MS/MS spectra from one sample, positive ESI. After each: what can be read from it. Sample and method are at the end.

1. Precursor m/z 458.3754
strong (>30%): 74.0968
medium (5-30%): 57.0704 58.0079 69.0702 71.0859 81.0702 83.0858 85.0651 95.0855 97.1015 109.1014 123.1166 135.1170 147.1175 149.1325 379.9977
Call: Tentative formulas, best first: C28H48N3O2+, score 0.60. If right, neutral C28H47N3O2, [M+H]+. Assuming C28H48N3O2+: peaks explained: 149.1325 C11H17+, 147.1175 C11H15+, 135.1170 C10H15+, 123.1166 C9H15+, 109.1014 C8H13+, 97.1015 C7H13+, 95.0855 C7H11+, 85.0651 C5H9O+, 83.0858 C6H11+, 81.0702 C6H9+, 74.0968 C4H12N+, 71.0859 C5H11+, 69.0702 C5H9+, 57.0704 C4H9+. Retention time: 623 s.

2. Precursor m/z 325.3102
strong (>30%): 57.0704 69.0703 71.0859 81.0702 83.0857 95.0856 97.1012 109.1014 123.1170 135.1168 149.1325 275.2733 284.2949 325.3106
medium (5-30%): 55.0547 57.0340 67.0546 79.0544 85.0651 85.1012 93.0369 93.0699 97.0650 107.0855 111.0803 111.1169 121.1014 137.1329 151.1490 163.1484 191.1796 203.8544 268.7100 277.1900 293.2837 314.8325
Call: Likely the lipid FA 21:1 (C21H40O2, [M+H]+). (p = 0.80). Retention time: 629 s.
Peak formulas, by exact mass: 325.3106 = C21H41O2+ (precursor); 293.2837 = C20H37O+ loss of CH4O; 275.2733 = C20H35+ loss of CH6O2; 163.1484 = C12H19+; 151.1490 = C11H19+; 149.1325 = C11H17+; 137.1329 = C10H17+; 135.1168 = C10H15+; 123.1170 = C9H15+; 121.1014 = C9H13+; 111.1169 = C8H15+; 111.0803 = C7H11O+; 109.1014 = C8H13+; 107.0855 = C8H11+; 97.1012 = C7H13+; 97.0650 = C6H9O+; 95.0856 = C7H11+; 93.0699 = C7H9+; 85.1012 = C6H13+; 85.0651 = C5H9O+; 83.0857 = C6H11+; 81.0702 = C6H9+; 79.0544 = C6H7+; 71.0859 = C5H11+; 69.0703 = C5H9+; 67.0546 = C5H7+; 57.0704 = C4H9+; 57.0340 = C3H5O+; 55.0547 = C4H7+

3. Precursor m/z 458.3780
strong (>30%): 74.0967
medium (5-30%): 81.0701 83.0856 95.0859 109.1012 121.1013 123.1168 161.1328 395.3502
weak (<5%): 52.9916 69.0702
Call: Tentative formulas, best first: C33H48N+, score 0.42. Retention time: 616 s.

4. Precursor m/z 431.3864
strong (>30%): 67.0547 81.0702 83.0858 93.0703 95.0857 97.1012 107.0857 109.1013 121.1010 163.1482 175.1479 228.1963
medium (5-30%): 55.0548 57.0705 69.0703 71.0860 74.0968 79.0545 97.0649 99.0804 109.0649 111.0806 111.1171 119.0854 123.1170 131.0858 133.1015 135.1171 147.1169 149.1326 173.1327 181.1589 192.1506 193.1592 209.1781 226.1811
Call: Tentative formulas, best first: C24H51N2O4+, score 0.12. Retention time: 618 s.

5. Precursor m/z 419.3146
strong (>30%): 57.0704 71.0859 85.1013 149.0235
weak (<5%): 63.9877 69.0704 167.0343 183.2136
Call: Tentative formulas, best first: C24H44NaO4+, score 0.11. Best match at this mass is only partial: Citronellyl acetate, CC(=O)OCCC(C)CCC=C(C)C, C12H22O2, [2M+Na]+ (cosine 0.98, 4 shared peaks). Retention time: 653 s.

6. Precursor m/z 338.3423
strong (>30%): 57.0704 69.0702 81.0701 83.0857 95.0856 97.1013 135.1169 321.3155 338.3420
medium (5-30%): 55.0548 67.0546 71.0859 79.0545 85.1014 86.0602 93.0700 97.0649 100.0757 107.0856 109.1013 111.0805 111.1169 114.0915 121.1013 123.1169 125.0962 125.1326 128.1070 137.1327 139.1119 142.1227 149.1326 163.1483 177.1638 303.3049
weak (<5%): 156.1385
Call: Ion C22H44NO+, likely [M+H]+ of C22H43NO; structure open. Class: Fatty Acyls. (p = 0.96). Retention time: 641 s.
Peak formulas, by exact mass: 338.3420 = C22H44NO+ (precursor); 321.3155 = C22H41O+ loss of NH3; 303.3049 = C22H39+ loss of H2O + NH3; 177.1638 = C13H21+; 163.1483 = C12H19+; 156.1385 = C9H18NO+; 149.1326 = C11H17+; 142.1227 = C8H16NO+; 139.1119 = C9H15O+; 137.1327 = C10H17+; 135.1169 = C10H15+; 128.1070 = C7H14NO+; 125.1326 = C9H17+; 125.0962 = C8H13O+; 123.1169 = C9H15+; 121.1013 = C9H13+; 114.0915 = C6H12NO+; 111.1169 = C8H15+; 111.0805 = C7H11O+; 109.1013 = C8H13+; 107.0856 = C8H11+; 100.0757 = C5H10NO+; 97.1013 = C7H13+; 97.0649 = C6H9O+; 95.0856 = C7H11+; 93.0700 = C7H9+; 86.0602 = C4H8NO+; 85.1014 = C6H13+; 83.0857 = C6H11+; 81.0701 = C6H9+; 79.0545 = C6H7+; 71.0859 = C5H11+; 69.0702 = C5H9+; 67.0546 = C5H7+; 57.0704 = C4H9+; 55.0548 = C4H7+

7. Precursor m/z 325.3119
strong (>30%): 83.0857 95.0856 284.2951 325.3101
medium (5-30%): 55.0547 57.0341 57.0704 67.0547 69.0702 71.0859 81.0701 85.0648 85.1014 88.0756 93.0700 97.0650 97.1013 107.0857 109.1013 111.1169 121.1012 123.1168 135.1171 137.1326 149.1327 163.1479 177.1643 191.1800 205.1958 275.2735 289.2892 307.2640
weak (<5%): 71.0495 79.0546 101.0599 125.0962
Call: Ion formula C21H41O2+; adduct and structure open. Class: Fatty Acyls. (p = 1.00). Retention time: 621 s.
Peak formulas, by exact mass: 325.3101 = C21H41O2+ (precursor); 289.2892 = C21H37+ loss of 2 H2O; 275.2735 = C20H35+ loss of CH6O2; 177.1643 = C13H21+; 163.1479 = C12H19+; 149.1327 = C11H17+; 137.1326 = C10H17+; 135.1171 = C10H15+; 125.0962 = C8H13O+; 123.1168 = C9H15+; 121.1012 = C9H13+; 111.1169 = C8H15+; 109.1013 = C8H13+; 107.0857 = C8H11+; 101.0599 = C5H9O2+; 97.1013 = C7H13+; 97.0650 = C6H9O+; 95.0856 = C7H11+; 93.0700 = C7H9+; 85.1014 = C6H13+; 85.0648 = C5H9O+; 83.0857 = C6H11+; 81.0701 = C6H9+; 79.0546 = C6H7+; 71.0859 = C5H11+; 71.0495 = C4H7O+; 69.0702 = C5H9+; 67.0547 = C5H7+; 57.0704 = C4H9+; 57.0341 = C3H5O+; 55.0547 = C4H7+

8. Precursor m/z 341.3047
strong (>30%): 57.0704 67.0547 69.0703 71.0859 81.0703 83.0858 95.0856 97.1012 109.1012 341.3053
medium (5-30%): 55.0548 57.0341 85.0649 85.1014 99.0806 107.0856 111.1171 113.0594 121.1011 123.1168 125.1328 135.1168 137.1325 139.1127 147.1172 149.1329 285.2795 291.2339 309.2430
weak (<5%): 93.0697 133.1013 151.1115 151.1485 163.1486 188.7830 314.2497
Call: Likely the lipid MG 18:0 (C21H42O4, [M+H-H2O]+). (p = 0.79). Retention time: 621 s.
Peak formulas, by exact mass: 341.3053 = C21H41O3+ (precursor); 285.2795 = C18H37O2+ loss of C3H4O; 163.1486 = C12H19+; 151.1485 = C11H19+; 151.1115 = C10H15O+; 149.1329 = C11H17+; 147.1172 = C11H15+; 139.1127 = C9H15O+; 137.1325 = C10H17+; 135.1168 = C10H15+; 133.1013 = C10H13+; 125.1328 = C9H17+; 123.1168 = C9H15+; 121.1011 = C9H13+; 113.0594 = C6H9O2+; 111.1171 = C8H15+; 109.1012 = C8H13+; 107.0856 = C8H11+; 99.0806 = C6H11O+; 97.1012 = C7H13+; 95.0856 = C7H11+; 93.0697 = C7H9+; 85.1014 = C6H13+; 85.0649 = C5H9O+; 83.0858 = C6H11+; 81.0703 = C6H9+; 71.0859 = C5H11+; 69.0703 = C5H9+; 67.0547 = C5H7+; 57.0704 = C4H9+; 57.0341 = C3H5O+; 55.0548 = C4H7+

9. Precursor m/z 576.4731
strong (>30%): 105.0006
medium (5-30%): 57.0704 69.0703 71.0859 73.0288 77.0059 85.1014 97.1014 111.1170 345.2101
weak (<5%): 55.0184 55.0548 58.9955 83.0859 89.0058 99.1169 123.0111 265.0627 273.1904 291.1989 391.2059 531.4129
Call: Unknown. Retention time: 675 s.

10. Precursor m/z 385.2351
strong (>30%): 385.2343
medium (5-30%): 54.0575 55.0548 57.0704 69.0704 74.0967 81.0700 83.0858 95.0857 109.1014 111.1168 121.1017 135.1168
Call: Ion formula probably C22H34NaO4+. This scan alone may not settle the call. (p = 0.79). Retention time: 626 s.
Candidates for C22H34O4 [M+Na]+, with the chance of each: bis[(6-methylcyclohex-3-en-1-yl)methyl] hexanedioate, CC1CC=CCC1COC(=O)CCCCC(=O)OCC1CC=CCC1C 0.27; something else 0.73
Peak formulas, by exact mass: 385.2343 = C22H34NaO4+ (precursor); 135.1168 = C10H15+; 121.1017 = C9H13+; 111.1168 = C8H15+; 109.1014 = C8H13+; 95.0857 = C7H11+; 83.0858 = C6H11+; 81.0700 = C6H9+; 69.0704 = C5H9+; 57.0704 = C4H9+; 55.0548 = C4H7+

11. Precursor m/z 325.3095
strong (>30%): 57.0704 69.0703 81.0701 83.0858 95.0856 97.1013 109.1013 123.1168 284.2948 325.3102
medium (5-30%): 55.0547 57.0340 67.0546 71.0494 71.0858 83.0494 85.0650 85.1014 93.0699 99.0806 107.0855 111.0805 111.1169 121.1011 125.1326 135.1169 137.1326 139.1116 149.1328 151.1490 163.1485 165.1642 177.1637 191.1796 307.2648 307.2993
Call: Ion formula C21H41O2+; adduct and structure open. Class: Fatty Acyls. (p = 1.00). Retention time: 623 s.
Peak formulas, by exact mass: 325.3102 = C21H41O2+ (precursor); 307.2993 = C21H39O+ loss of H2O; 177.1637 = C13H21+; 165.1642 = C12H21+; 163.1485 = C12H19+; 151.1490 = C11H19+; 149.1328 = C11H17+; 139.1116 = C9H15O+; 137.1326 = C10H17+; 135.1169 = C10H15+; 125.1326 = C9H17+; 123.1168 = C9H15+; 121.1011 = C9H13+; 111.1169 = C8H15+; 111.0805 = C7H11O+; 109.1013 = C8H13+; 107.0855 = C8H11+; 99.0806 = C6H11O+; 97.1013 = C7H13+; 95.0856 = C7H11+; 93.0699 = C7H9+; 85.1014 = C6H13+; 85.0650 = C5H9O+; 83.0858 = C6H11+; 83.0494 = C5H7O+; 81.0701 = C6H9+; 71.0858 = C5H11+; 71.0494 = C4H7O+; 69.0703 = C5H9+; 67.0546 = C5H7+; 57.0704 = C4H9+; 57.0340 = C3H5O+; 55.0547 = C4H7+

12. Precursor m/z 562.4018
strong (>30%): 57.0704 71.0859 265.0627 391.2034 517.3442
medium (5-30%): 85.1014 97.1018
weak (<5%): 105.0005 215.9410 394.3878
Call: Neutral losses: C2H7N to 517.3442. Tentative formulas, best first: C33H57NO4P+, score 0.14. Retention time: 664 s.

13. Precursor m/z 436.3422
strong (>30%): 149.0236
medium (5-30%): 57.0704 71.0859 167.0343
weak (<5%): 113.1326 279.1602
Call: Ion C26H46NO4+, likely [M+NH4]+ of C26H42O4; structure open. Class: Benzene and substituted derivatives. (p = 0.93). Retention time: 642 s.
Candidates for C26H42O4 [M+NH4]+, with the chance of each: Dinonyl phthalate, CCCCCCCCCOC(=O)c1ccccc1C(=O)OCCCCCCCCC 0.11; Octyl decyl phthalate, CCCCCCCCCCOC(=O)c1ccccc1C(=O)OCCCCCCCC 0.05; 1-O-heptyl 2-O-undecyl benzene-1,2-dicarboxylate, CCCCCCCCCCCOC(=O)c1ccccc1C(=O)OCCCCCCC 0.04; bis(2-ethylheptyl) benzene-1,2-dicarboxylate, CCCCCC(CC)COC(=O)c1ccccc1C(=O)OCC(CC)CCCCC 0.03; something else 0.77
Peak formulas, by exact mass: 167.0343 = C8H7O4+; 149.0236 = C8H5O3+; 71.0859 = C5H11+; 57.0704 = C4H9+

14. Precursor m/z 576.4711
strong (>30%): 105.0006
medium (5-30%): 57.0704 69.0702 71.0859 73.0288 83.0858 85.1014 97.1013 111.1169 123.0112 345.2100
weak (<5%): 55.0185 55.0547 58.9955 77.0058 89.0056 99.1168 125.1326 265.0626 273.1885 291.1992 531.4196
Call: No annotation. Retention time: 673 s.

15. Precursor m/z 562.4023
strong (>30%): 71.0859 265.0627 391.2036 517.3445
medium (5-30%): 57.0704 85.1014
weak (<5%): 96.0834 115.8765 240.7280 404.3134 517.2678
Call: Neutral losses: C2H7N to 517.3445. Tentative formulas, best first: C33H57NO4P+, score 0.37. Retention time: 669 s.

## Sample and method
Organism: Mus musculus
Instrument: Q Exactive
Preparation in this study: Microflow LC on a Q Exactive.
Study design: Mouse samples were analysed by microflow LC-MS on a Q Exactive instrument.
Method: microflow LC, Q Exactive
Project: 07192021 samples QE data
MassIVE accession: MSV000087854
